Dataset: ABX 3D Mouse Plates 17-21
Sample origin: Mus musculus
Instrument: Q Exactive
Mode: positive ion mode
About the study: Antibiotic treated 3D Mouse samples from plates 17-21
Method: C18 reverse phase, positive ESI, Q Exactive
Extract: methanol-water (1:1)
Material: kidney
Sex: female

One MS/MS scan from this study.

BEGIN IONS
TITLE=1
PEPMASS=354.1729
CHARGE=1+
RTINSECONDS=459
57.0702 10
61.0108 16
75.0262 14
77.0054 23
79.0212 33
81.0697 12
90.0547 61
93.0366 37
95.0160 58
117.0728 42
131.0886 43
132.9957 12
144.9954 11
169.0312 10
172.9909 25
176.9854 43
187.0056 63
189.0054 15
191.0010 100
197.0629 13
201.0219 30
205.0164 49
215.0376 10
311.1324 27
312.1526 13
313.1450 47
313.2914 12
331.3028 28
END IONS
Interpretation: Fragments with one fitting formula: 90.0547 C3H8NO2+, 81.0697 C6H9+, 57.0702 C4H9+. Formula: undetermined. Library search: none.
